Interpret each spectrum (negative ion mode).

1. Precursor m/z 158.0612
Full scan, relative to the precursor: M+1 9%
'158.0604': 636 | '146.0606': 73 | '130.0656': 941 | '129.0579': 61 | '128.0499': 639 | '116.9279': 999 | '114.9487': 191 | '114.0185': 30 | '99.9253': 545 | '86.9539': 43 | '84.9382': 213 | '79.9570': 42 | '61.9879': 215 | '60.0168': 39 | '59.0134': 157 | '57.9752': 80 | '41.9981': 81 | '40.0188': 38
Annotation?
The ion is C10H8NO-. Much of the strong signal is not assigned to this ion. RT 1.7 min. CE 35.

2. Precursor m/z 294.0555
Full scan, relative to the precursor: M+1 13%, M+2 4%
'294.0547': 24 C12H12N3O4S- (precursor) | '237.1079': 36 | '222.1572': 66 | '221.1512': 39 | '198.0222': 700 C8H8NO3S- | '194.1625': 21 | '150.0554': 60 C8H8NO2- | '134.0605': 999 C8H8NO- | '92.0501': 110 C6H6N-
Which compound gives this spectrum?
[M-H]- of C12H13N3O4S; best candidate, uncertain: Acetyl-sulfamethoxazole, CC(=O)Nc1ccc(S(=O)(=O)Nc2cc(C)on2)cc1. Class: Benzene and substituted derivatives. Estimated probability 0.53. RT 1.7 min. CE 35.
Structure candidates for C12H13N3O4S [M-H]-, most likely first: 53% Acetyl-sulfamethoxazole, CC(=O)Nc1ccc(S(=O)(=O)Nc2cc(C)on2)cc1 | 47% none of these

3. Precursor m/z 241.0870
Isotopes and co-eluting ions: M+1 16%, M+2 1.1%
'225.1484': 26 | '181.1592': 35 | '168.0892': 374 | '167.0859': 65 C13H11- | '166.0736': 57 | '60.0168': 148 | '59.0134': 999 C2H3O2-
What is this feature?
Tentative composition C15H13O3-. Estimated probability 0.68. RT 1.7 min. CE 35.
Structure candidates for C15H14O3 [M-H]-, most likely first: 15% 2-benzhydryloxyacetic acid, O=C(O)COC(c1ccccc1)c1ccccc1 | 85% none of these

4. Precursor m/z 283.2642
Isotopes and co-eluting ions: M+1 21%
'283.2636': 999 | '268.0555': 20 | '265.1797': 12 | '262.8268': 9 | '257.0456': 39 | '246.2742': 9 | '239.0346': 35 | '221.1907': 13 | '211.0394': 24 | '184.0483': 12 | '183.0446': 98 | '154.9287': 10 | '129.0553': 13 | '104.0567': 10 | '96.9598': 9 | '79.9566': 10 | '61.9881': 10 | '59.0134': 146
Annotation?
The ion is C18H35O2-. RT 1.7 min. CE 35.

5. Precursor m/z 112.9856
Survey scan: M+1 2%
'68.9954': 999 CF3-
What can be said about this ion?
Likely Trifluoroacetic acid, O=C(O)C(F)(F)F (C2HF3O2, [M-H]-). Class: Carboxylic acids and derivatives. Estimated probability 0.76. RT 1.7 min. CE 35.
Structure candidates for C2HF3O2 [M-H]-, most likely first: 76% Trifluoroacetic acid, O=C(O)C(F)(F)F | 24% none of these

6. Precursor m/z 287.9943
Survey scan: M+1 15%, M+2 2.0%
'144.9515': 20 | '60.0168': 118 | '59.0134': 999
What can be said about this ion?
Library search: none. Formula candidates: C8H8N3O5P2- (61% of fragment height). Low-mass fragments fit 59.0134 C2H3O2-. RT 1.8 min. CE 35.

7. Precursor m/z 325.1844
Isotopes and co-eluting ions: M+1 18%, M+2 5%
'325.1833': 838 C18H29O3S- (precursor) | '198.0348': 32 | '197.0269': 91 C9H9O3S- | '184.0191': 161 C8H8O3S-• | '183.0114': 999 C8H7O3S- | '170.0037': 32 | '129.0551': 30 | '129.0100': 45 | '119.0497': 27 | '79.9570': 31 | '61.9879': 26 | '59.0134': 61 C2H3O2-
What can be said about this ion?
Tentatively 4-dodecan-6-ylbenzenesulfonic acid, CCCCCCC(CCCCC)c1ccc(S(=O)(=O)O)cc1 or a related isomer (C18H30O3S, [M-H]-). Class: Benzene and substituted derivatives. Estimated probability 0.52. RT 1.8 min. CE 35.
Structure candidates for C18H30O3S [M-H]-, most likely first: 30% 4-dodecan-3-ylbenzenesulfonic acid, CCCCCCCCCC(CC)c1ccc(S(=O)(=O)O)cc1 | 9% 4-dodecan-2-ylbenzenesulfonic acid, CCCCCCCCCCC(C)c1ccc(S(=O)(=O)O)cc1 | 3% 4-dodecan-6-ylbenzenesulfonic acid, CCCCCCC(CCCCC)c1ccc(S(=O)(=O)O)cc1 | 3% 4-(4,6,8-trimethylnonan-3-yl)benzenesulfonic acid, CCC(c1ccc(S(=O)(=O)O)cc1)C(C)CC(C)CC(C)C | 55% none of these

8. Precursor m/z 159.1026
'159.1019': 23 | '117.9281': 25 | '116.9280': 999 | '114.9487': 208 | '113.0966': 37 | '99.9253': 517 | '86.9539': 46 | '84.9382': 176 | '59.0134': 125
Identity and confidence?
The ion is C8H15O3-. Much of the strong signal is not assigned to this ion. The spectrum may be mixed. RT 1.8 min. CE 35.

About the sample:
Sample origin: Homo sapiens
Instrument: Thermo Orbitrap Fusion Lumos Tribrid
Time: day 28 after CAR T infusion
Material: bone marrow serum
Method: HILIC negative
Treatment: CD19 CAR T cell therapy
Clinical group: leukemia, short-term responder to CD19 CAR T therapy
Sample: sample source: Bone marrow serum
Project: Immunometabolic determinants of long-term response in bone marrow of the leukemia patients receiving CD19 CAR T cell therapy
